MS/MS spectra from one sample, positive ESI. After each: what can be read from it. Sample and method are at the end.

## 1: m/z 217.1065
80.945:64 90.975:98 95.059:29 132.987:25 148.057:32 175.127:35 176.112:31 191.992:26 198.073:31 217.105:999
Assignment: Likely inorganic or metal-containing ion. This scan alone may not settle the call. (p = 0.71). RT 623 s.

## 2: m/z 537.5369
281.296:175[C18H37N2+] 282.281:999[C18H36NO+] 283.283:211 299.306:215[C18H39N2O+] 300.309:51 537.534:439[precursor]
Assignment: Tentatively N-[2-(hexadecanoylamino)ethyl]hexadecanamide, CCCCCCCCCCCCCCCC(=O)NCCNC(=O)CCCCCCCCCCCCCCC or a related isomer (C34H68N2O2, [M+H]+). Likely class: Fatty Acyls. This scan alone may not settle the call. (p = 0.59). RT 624 s.
Chance of each structure for C34H68N2O2 [M+H]+: 0.59 N-[2-(hexadecanoylamino)ethyl]hexadecanamide, CCCCCCCCCCCCCCCC(=O)NCCNC(=O)CCCCCCCCCCCCCCC | 0.41 other

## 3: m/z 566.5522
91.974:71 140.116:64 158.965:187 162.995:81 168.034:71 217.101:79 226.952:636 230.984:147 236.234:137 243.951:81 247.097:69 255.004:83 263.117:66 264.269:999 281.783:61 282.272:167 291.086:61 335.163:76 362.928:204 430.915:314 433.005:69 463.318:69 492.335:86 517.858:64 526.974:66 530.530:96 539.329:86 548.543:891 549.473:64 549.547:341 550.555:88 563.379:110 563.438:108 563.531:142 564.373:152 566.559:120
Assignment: Probably Cer 36:1;O2, C36H71NO3, as [M+H]+. RT 627 s.

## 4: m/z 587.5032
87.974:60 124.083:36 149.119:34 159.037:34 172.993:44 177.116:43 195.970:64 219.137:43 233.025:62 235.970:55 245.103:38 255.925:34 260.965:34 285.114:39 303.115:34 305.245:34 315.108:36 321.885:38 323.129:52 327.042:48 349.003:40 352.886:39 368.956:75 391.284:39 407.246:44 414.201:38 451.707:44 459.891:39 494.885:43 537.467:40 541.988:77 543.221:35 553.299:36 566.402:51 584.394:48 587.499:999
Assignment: Tentative composition C36H68NaO4+. This ion alone may not settle the call. RT 629 s.

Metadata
Source: Homo sapiens
MS platform: impact
Study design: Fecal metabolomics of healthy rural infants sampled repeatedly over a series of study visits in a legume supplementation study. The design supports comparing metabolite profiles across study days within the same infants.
Time: day 24
Material: feces
Method: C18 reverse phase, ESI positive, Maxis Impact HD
Extract: ethanol-water (9:1)
Clinical group: healthy
Study: Malawi Legume Study
